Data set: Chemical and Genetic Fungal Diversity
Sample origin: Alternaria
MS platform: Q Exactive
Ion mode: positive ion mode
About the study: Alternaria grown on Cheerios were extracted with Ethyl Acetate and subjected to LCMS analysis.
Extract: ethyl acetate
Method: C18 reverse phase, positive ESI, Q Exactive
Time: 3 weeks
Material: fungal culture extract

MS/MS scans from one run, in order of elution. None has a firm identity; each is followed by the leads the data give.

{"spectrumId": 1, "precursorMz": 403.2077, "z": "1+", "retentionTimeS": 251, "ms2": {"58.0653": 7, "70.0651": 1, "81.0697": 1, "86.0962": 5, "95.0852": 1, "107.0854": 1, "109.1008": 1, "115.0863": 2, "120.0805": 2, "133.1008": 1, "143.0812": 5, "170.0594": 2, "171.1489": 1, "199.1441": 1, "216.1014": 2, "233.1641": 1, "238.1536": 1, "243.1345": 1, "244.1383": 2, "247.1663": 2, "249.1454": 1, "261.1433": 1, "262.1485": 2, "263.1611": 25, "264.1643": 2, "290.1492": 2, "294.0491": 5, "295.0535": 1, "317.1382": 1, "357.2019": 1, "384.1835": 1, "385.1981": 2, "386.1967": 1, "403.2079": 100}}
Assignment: Formula candidates: C19H27N6O4+ (score 0.67, explains 78%). The first would be C19H26N6O4 as [M+H]+. Assuming C19H27N6O4+: fragments: 385.1981 C19H25N6O3+, 290.1492 C15H20N3O3+, 263.1611 C12H19N6O+, 249.1454 C11H17N6O+, 247.1663 C12H19N6+, 243.1345 C12H15N6+, 233.1641 C14H21N2O+, 216.1014 C13H14NO2+, 171.1489 C9H19N2O+, 170.0594 C11H8NO+, 143.0812 C6H11N2O2+, 120.0805 C8H10N+, 115.0863 C5H11N2O+, 86.0962 C5H12N+, 58.0653 C3H8N+. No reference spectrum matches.

{"spectrumId": 2, "precursorMz": 327.1790, "z": "1+", "retentionTimeS": 252, "ms2": {"58.0653": 70, "81.0697": [8, "C6H9+"], "86.0962": 8, "95.0489": [10, "C6H7O+"], "95.0853": [8, "C7H11+"], "107.0853": [9, "C8H11+"], "109.1009": [10, "C8H13+"], "123.0437": [17, "C7H7O2+"], "139.0386": [23, "C7H7O3+"], "141.0542": [6, "C7H9O3+"], "145.1008": [15, "C11H13+"], "151.1112": [5, "C10H15O+"], "153.0542": [100, "C8H9O3+"], "154.0576": 8, "159.1164": [7, "C12H15+"], "161.0592": [15, "C10H9O2+"], "163.0749": [5, "C10H11O2+"], "171.1486": 14, "179.0697": [18, "C10H11O3+"], "185.1318": [7, "C14H17+"], "187.1477": [17, "C14H19+"], "193.0854": [23, "C11H13O3+"], "199.1442": 14, "210.1595": 5, "213.1267": [7, "C15H17O+"], "214.1179": 36, "224.1385": 13, "231.1374": [13, "C15H19O2+"], "238.1544": 18, "241.1215": [6, "C16H17O2+"], "249.1473": [18, "C15H21O3+"], "259.1322": [12, "C16H19O3+"], "277.1426": [10, "C16H21O4+"], "291.1559": 12, "309.0870": 7, "309.1759": 8}}
Assignment: Likely formula C17H26O6 ([M+H]+, ion C17H27O6+). A better scan would help confirm this. (p = 0.86)

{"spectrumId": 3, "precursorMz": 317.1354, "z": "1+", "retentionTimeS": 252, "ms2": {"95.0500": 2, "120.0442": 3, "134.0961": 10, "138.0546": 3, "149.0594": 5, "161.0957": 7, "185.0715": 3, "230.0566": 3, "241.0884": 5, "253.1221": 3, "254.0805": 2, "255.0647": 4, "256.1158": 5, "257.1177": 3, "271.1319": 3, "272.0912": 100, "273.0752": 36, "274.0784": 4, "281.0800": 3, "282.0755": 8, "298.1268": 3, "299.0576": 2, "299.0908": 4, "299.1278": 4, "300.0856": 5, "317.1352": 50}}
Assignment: Ion formula C16H22NaO5+; adduct and structure open. This ion alone may not settle the call. Much of the strong signal is not assigned to this ion.

{"spectrumId": 4, "precursorMz": 401.2674, "z": "1+", "retentionTimeS": 252, "ms2": {"67.0542": [20, "C5H7+"], "81.0697": [43, "C6H9+"], "83.0489": [13, "C5H7O+"], "93.0697": [38, "C7H9+"], "95.0853": [67, "C7H11+"], "105.0696": [28, "C8H9+"], "107.0853": [48, "C8H11+"], "109.1009": [46, "C8H13+"], "119.0853": [35, "C9H11+"], "121.1009": 37, "123.0801": [26, "C8H11O+"], "131.0852": [14, "C10H11+"], "133.1008": [41, "C10H13+"], "135.1165": [25, "C10H15+"], "137.0958": [12, "C9H13O+"], "145.1008": [29, "C11H13+"], "147.1165": [29, "C11H15+"], "149.0957": [13, "C10H13O+"], "151.0749": [28, "C9H11O2+"], "157.1007": [22, "C12H13+"], "159.1164": [35, "C12H15+"], "161.0955": [13, "C11H13O+"], "161.1320": [24, "C12H17+"], "171.1161": [17, "C13H15+"], "173.1320": [23, "C13H17+"], "175.1475": [13, "C13H19+"], "187.1473": [12, "C14H19+"], "199.1475": [19, "C15H19+"], "201.1631": [15, "C15H21+"], "213.1631": [16, "C16H21+"], "243.1350": 100, "261.1454": 82, "365.2463": [30, "C25H33O2+"], "383.1818": 26, "383.2572": [35, "C25H35O3+"], "401.2669": [49, "C25H37O4+ (precursor)"]}}
Assignment: Ion formula C25H37O4+; adduct and structure open. (p = 1.00)

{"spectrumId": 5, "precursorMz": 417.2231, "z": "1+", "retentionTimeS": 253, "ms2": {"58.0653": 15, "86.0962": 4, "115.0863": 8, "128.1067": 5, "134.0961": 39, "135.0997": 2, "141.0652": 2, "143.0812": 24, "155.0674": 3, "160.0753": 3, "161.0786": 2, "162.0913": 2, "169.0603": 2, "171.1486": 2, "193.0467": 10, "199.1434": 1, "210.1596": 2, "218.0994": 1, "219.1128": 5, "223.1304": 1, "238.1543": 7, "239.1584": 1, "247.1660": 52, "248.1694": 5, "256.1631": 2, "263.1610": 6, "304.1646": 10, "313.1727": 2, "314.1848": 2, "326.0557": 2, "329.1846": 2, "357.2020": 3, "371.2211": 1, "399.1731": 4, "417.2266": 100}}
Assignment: Formula candidates: C20H29N6O4+ (score 0.64, explains 93%). The first would be C20H28N6O4 as [M+H]+. Assuming C20H29N6O4+: fragments: 357.2020 C18H25N6O2+, 304.1646 C16H22N3O3+, 263.1610 C12H19N6O+, 247.1660 C12H19N6+, 238.1543 C12H20N3O2+, 219.1128 C12H15N2O2+, 193.0467 C6H5N6O2+, 169.0603 C7H9N2O3+, 160.0753 C10H10NO+, 143.0812 C6H11N2O2+, 134.0961 C9H12N+, 128.1067 C7H14NO+, 115.0863 C5H11N2O+, 86.0962 C5H12N+, 58.0653 C3H8N+. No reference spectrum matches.

{"spectrumId": 6, "precursorMz": 583.1410, "z": "1+", "retentionTimeS": 253, "ms2": {"203.0697": [8, "C12H11O3+"], "205.0490": [8, "C11H9O4+"], "207.0647": [64, "C11H11O4+"], "208.0681": 9, "231.0646": [45, "C13H11O4+"], "233.0438": [32, "C12H9O5+"], "243.0646": [12, "C14H11O4+"], "247.0593": [7, "C13H11O5+"], "259.0593": [14, "C14H11O5+"], "269.0801": [10, "C16H13O4+"], "271.0595": [13, "C15H11O5+"], "272.0671": [28, "C15H12O5+•"], "273.0749": [81, "C15H13O5+"], "274.0785": 17, "287.0906": [12, "C16H15O5+"], "289.0695": [6, "C15H13O6+"], "297.0748": [100, "C17H13O5+"], "298.0782": 26, "389.0992": 9, "455.1122": [9, "C27H19O7+"], "457.1266": [10, "C27H21O7+"], "459.1040": 14, "483.1057": [8, "C28H19O8+"], "485.1216": [21, "C28H21O8+"], "486.1257": 9, "487.0996": [16, "C27H19O9+"], "501.1170": [28, "C28H21O9+"], "503.1326": [9, "C28H23O9+"], "505.1111": [10, "C27H21O10+"], "511.1003": [12, "C29H19O9+"], "529.1119": [20, "C29H21O10+"], "547.1223": [78, "C29H23O11+"], "548.1256": 17, "565.1318": [67, "C29H25O12+"], "566.1353": 9, "583.1438": [31, "C29H27O13+ (precursor)"]}}
Assignment: Likely formula C29H26O13 ([M+H]+, ion C29H27O13+). (p = 0.88)

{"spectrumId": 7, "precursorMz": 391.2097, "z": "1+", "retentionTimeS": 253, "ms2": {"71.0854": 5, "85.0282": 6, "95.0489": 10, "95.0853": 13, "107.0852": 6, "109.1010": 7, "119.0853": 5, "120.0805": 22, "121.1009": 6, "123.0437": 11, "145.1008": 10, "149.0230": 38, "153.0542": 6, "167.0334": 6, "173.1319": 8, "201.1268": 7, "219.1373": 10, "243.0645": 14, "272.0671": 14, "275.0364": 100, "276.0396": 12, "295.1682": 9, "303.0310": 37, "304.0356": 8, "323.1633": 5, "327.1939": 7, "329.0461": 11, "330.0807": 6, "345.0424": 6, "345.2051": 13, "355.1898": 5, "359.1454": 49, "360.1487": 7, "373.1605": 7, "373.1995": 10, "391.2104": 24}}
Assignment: Neutral losses: CH2O2 to 345.2051. Low-mass fragments fit 173.1319 C13H17+, 153.0542 C8H9O3+, 145.1008 C11H13+, 123.0437 C7H7O2+, 120.0805 C8H10N+, 119.0853 C9H11+, 109.1010 C8H13+, 107.0852 C8H11+, 95.0853 C7H11+, 95.0489 C6H7O+, 85.0282 C4H5O2+, 71.0854 C5H11+. No formula scored well. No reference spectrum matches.

{"spectrumId": 8, "precursorMz": 413.1931, "z": "1+", "retentionTimeS": 253, "ms2": {"69.0698": [2, "C5H9+"], "81.0697": [2, "C6H9+"], "93.0697": [2, "C7H9+"], "95.0490": [2, "C6H7O+"], "95.0854": [2, "C7H11+"], "107.0853": [3, "C8H11+"], "109.1010": [3, "C8H13+"], "111.0436": [1, "C6H7O2+"], "119.0852": [2, "C9H11+"], "121.1010": 2, "133.1009": [2, "C10H13+"], "134.0961": 3, "139.0384": [1, "C7H7O3+"], "145.1009": [2, "C11H13+"], "147.1165": [1, "C11H15+"], "149.1320": [2, "C11H17+"], "153.0543": [3, "C8H9O3+"], "154.0472": 2, "159.1164": [1, "C12H15+"], "177.0519": [6, "C8H10NaO3+"], "187.1477": [2, "C14H19+"], "191.0698": [2, "C11H11O3+"], "193.0471": [2, "C8H10NaO4+"], "241.1196": [8, "C14H18NaO2+"], "243.1343": [3, "C14H20NaO2+"], "259.1299": [18, "C14H20NaO3+"], "260.1328": 2, "268.0991": 2, "273.0754": [1, "C15H13O5+"], "301.1148": 10, "339.1670": 2, "343.1896": [1, "C21H27O4+"], "373.1603": [2, "C19H26NaO6+"], "395.1819": [8, "C22H28NaO5+"], "396.1872": 1, "413.1925": [100, "C22H30NaO6+ (precursor)"]}}
Assignment: Likely formula C22H30O6 ([M+Na]+, ion C22H30NaO6+). (p = 0.90)

{"spectrumId": 9, "precursorMz": 507.0915, "z": "1+", "retentionTimeS": 254, "ms2": {"191.0699": [18, "C11H11O3+"], "217.0490": 3, "235.0959": 2, "243.0643": 3, "272.0672": 3, "273.0386": [5, "C14H9O6+"], "273.0746": [6, "C15H13O5+"], "285.0748": 3, "379.0799": [10, "C21H15O7+"], "389.0600": 2, "403.0789": 3, "463.1012": [100, "C25H19O9+"], "464.1045": 14, "489.0750": 4, "507.0880": [22, "C26H19O11+ (precursor)"]}}
Assignment: Ion formula probably C26H19O11+. (p = 0.68)

{"spectrumId": 10, "precursorMz": 518.2009, "z": "1+", "retentionTimeS": 255, "ms2": {"139.0723": 4, "151.0723": 4, "153.0889": 2, "198.1119": [17, "C10H16NO3+"], "215.0695": 2, "217.0853": [5, "C13H13O3+"], "233.0802": 2, "235.0957": 4, "243.0644": [100, "C14H11O4+"], "244.0678": 8, "261.0750": [13, "C14H13O5+"], "281.1852": 4, "303.0851": [6, "C16H15O6+"], "309.1796": 3}}
Assignment: Ion formula probably C26H32NO10+. This ion alone may not settle the call. (p = 0.63)

{"spectrumId": 11, "precursorMz": 365.2310, "z": "1+", "retentionTimeS": 255, "ms2": {"81.0697": [63, "C6H9+"], "85.0647": [21, "C5H9O+"], "93.0697": [28, "C7H9+"], "95.0489": [49, "C6H7O+"], "95.0853": [39, "C7H11+"], "99.0802": [32, "C6H11O+"], "107.0853": [45, "C8H11+"], "109.1009": [90, "C8H13+"], "119.0852": [39, "C9H11+"], "121.1009": 48, "123.0437": [78, "C7H7O2+"], "133.1008": [27, "C10H13+"], "141.0543": [91, "C7H9O3+"], "145.1010": [22, "C11H13+"], "147.1164": [33, "C11H15+"], "149.1321": [31, "C11H17+"], "169.0490": [29, "C8H9O4+"], "177.0905": [58, "C11H13O2+"], "187.1478": [22, "C14H19+"], "189.1633": [47, "C14H21+"], "203.1062": [22, "C13H15O2+"], "207.1738": [26, "C14H23O+"], "213.1267": 31, "221.1166": [72, "C13H17O3+"], "223.0950": [23, "C12H15O4+"], "231.1373": [60, "C15H19O2+"], "243.0646": 50, "249.1477": [92, "C15H21O3+"], "293.1891": [22, "C21H25O+"], "305.0795": 28, "311.1997": [46, "C21H27O2+"], "315.0641": 24, "329.2100": [98, "C21H29O3+"], "333.0747": 100, "347.2207": [58, "C21H31O4+"], "365.2311": [71, "C21H33O5+ (precursor)"]}}
Assignment: Likely formula C21H32O5 ([M+H]+, ion C21H33O5+). (p = 0.85)

{"spectrumId": 12, "precursorMz": 407.0416, "z": "1+", "retentionTimeS": 256, "ms2": {"229.0305": [8, "C13H9O2S+"], "231.0645": [30, "C13H11O4+"], "242.0566": [15, "C14H10O4+•"], "244.0722": [16, "C14H12O4+•"], "245.0260": [22, "C13H9O3S+"], "247.0411": [11, "C13H11O3S+"], "259.0610": 13, "271.0622": 29, "273.0208": [47, "C14H9O4S+"], "275.0355": 51, "287.0580": 85, "288.0620": [100, "C15H12O6+•"], "289.0543": 10, "289.0649": 10, "291.0313": [35, "C14H11O5S+"], "293.1094": 10, "299.0365": [10, "C16H11O4S+"], "301.0162": [58, "C15H9O5S+"], "301.0511": [9, "C16H13O4S+"], "302.0224": 21, "303.0312": [17, "C15H11O5S+"], "315.0311": [40, "C16H11O5S+"], "316.0723": 22, "317.0465": [11, "C16H13O5S+"], "319.0261": [64, "C15H11O6S+"], "320.0295": 9, "333.0415": [17, "C16H13O6S+"], "343.0257": [21, "C17H11O6S+"], "345.0411": [17, "C17H13O6S+"], "357.1298": 55, "361.0362": [20, "C17H13O7S+"], "375.1400": 30, "389.0312": [97, "C18H13O8S+"], "389.1553": 25, "390.0349": 14, "407.0423": [30, "C18H15O9S+ (precursor)"]}}
Assignment: Ion formula probably C18H15O9S+. (p = 0.77)

{"spectrumId": 13, "precursorMz": 461.2882, "z": "1+", "retentionTimeS": 256, "ms2": {"67.0542": [6, "C5H7+"], "85.0646": [20, "C5H9O+"], "95.0489": [6, "C6H7O+"], "95.0854": [6, "C7H11+"], "97.0646": [5, "C6H9O+"], "113.0594": [14, "C6H9O2+"], "121.0645": [6, "C8H9O+"], "123.0801": [13, "C8H11O+"], "173.0553": 11, "173.0955": [6, "C12H13O+"], "265.1581": 7, "267.1736": [5, "C19H23O+"], "273.0751": 13, "283.1688": [11, "C19H23O2+"], "295.2042": [8, "C21H27O+"], "311.1995": [14, "C21H27O2+"], "313.2155": [9, "C21H29O2+"], "329.2105": [6, "C21H29O3+"], "335.1990": 5, "337.2150": 13, "339.1942": 5, "349.2153": [5, "C24H29O2+"], "357.2052": [6, "C22H29O4+"], "367.2248": [5, "C24H31O3+"], "385.2362": [5, "C24H33O4+"], "389.2461": [12, "C27H33O2+"], "407.2567": [44, "C27H35O3+"], "408.2604": 7, "424.2551": 6, "425.2673": [100, "C27H37O4+"], "426.2706": 17, "442.2659": 6, "443.0528": 5, "443.2773": [42, "C27H39O5+"], "444.2808": 6, "461.2877": [70, "C27H41O6+ (precursor)"]}}
Assignment: Likely formula C27H40O6 ([M+H]+, ion C27H41O6+). Likely class: Steroids and steroid derivatives. (p = 0.78)

{"spectrumId": 14, "precursorMz": 351.1792, "z": "1+", "retentionTimeS": 257, "ms2": {"95.0475": 7, "99.0424": 10, "111.0423": 9, "119.0837": 11, "121.0993": 10, "123.0437": [21, "C7H7O2+"], "133.1008": [11, "C10H13+"], "139.0386": [22, "C7H7O3+"], "145.1009": [11, "C11H13+"], "153.0542": [17, "C8H9O3+"], "161.0957": [29, "C11H13O+"], "163.1113": [23, "C11H15O+"], "175.1114": [11, "C12H15O+"], "179.1061": [19, "C11H15O2+"], "181.1203": 12, "191.1060": [8, "C12H15O2+"], "195.1165": 13, "213.1268": [7, "C15H17O+"], "223.1111": [17, "C16H15O+"], "237.1269": [23, "C17H17O+"], "241.1216": [11, "C16H17O2+"], "255.1373": [33, "C17H19O2+"], "265.1216": [23, "C18H17O2+"], "273.1480": [14, "C17H21O3+"], "283.1320": [34, "C18H19O3+"], "287.0699": 25, "291.0643": 9, "301.1425": [33, "C18H21O4+"], "305.0798": 13, "315.0643": 24, "315.1577": [12, "C19H23O4+"], "319.1531": [9, "C18H23O5+"], "333.0747": 100, "333.1673": 20, "334.0779": 16, "351.1779": [24, "C19H27O6+ (precursor)"]}}
Assignment: Likely formula C19H26O6 ([M+H]+, ion C19H27O6+). (p = 0.83).
Possible structures for C19H26O6 [M+H]+ (probability): COC(=O)C(C)=CCCC(C)=CCC1(CC(=O)O)CC(=O)CCC1=O, p=0.07; C=C(CCC(=O)O)C1CCC2(C)OC3=C(CC12)C(=O)C(OC)CC3O (in silico), p=0.03; other, p=0.90

{"spectrumId": 15, "precursorMz": 401.2173, "z": "1+", "retentionTimeS": 257, "ms2": {"58.0653": [67, "C3H8N+"], "81.0697": [6, "C6H9+"], "86.0962": [26, "C5H12N+"], "93.0697": [6, "C7H9+"], "95.0853": [8, "C7H11+"], "105.0697": [5, "C8H9+"], "107.0853": [6, "C8H11+"], "109.1010": [5, "C8H13+"], "115.0863": [71, "C5H11N2O+"], "119.0853": [5, "C9H11+"], "121.1010": 6, "123.0802": 3, "133.1009": [6, "C10H13+"], "143.0812": [100, "C6H11N2O2+"], "145.1009": 4, "147.1165": [4, "C11H15+"], "157.1006": 3, "159.1164": [4, "C12H15+"], "163.0361": 6, "173.1320": 3, "189.1021": [6, "C11H13N2O+"], "203.0811": 4, "213.1630": [4, "C16H21+"], "214.1221": [5, "C14H16NO+"], "217.0968": [17, "C12H13N2O2+"], "243.1353": 7, "259.1459": 4, "260.1332": 3, "261.1455": [58, "C14H19N3O2+•"], "262.1492": 5, "288.1337": [22, "C15H18N3O3+"], "298.1538": [4, "C17H20N3O2+"], "316.1649": 3, "365.2463": 3, "383.1757": 4, "383.2518": 3}}
Assignment: [M+H]+ of C21H28N4O4; a weak lead is CC(C)CC1NC(=O)C(C)N(C)C(=O)CNC(=O)C(=Cc2ccccc2)NC1=O or something close to it. (p = 0.50).
Possible structures for C21H28N4O4 [M+H]+ (probability): CC(C)CC1NC(=O)C(C)N(C)C(=O)CNC(=O)C(=Cc2ccccc2)NC1=O, p=0.28; other, p=0.72

{"spectrumId": 16, "precursorMz": 411.2365, "z": "1+", "retentionTimeS": 257, "ms2": {"81.0697": [38, "C6H9+"], "93.0696": [22, "C7H9+"], "95.0489": [22, "C6H7O+"], "95.0853": [43, "C7H11+"], "107.0853": [35, "C8H11+"], "109.1010": [32, "C8H13+"], "119.0853": [37, "C9H11+"], "121.1009": 23, "123.0437": [44, "C7H7O2+"], "123.0801": [21, "C8H11O+"], "133.1009": [29, "C10H13+"], "139.0389": [26, "C7H7O3+"], "145.1009": [32, "C11H13+"], "147.1164": [29, "C11H15+"], "153.0543": [57, "C8H9O3+"], "159.1164": [26, "C12H15+"], "173.1321": [21, "C13H17+"], "175.1478": [32, "C13H19+"], "187.1478": [27, "C14H19+"], "193.1584": [21, "C13H21O+"], "201.1269": [20, "C14H17O+"], "203.1427": [30, "C14H19O+"], "215.1426": [23, "C15H19O+"], "221.1526": [43, "C14H21O2+"], "233.1526": [21, "C15H21O2+"], "267.1336": 49, "272.0676": 22, "305.0086": 32, "325.1791": [27, "C21H25O3+"], "341.1740": [21, "C21H25O4+"], "343.1892": [26, "C21H27O4+"], "347.2211": [28, "C21H31O4+"], "349.0367": 84, "359.1842": [25, "C21H27O5+"], "375.2180": 20, "411.2345": [100, "C22H35O7+ (precursor)"]}}
Assignment: Ion formula probably C22H35O7+. (p = 0.58)
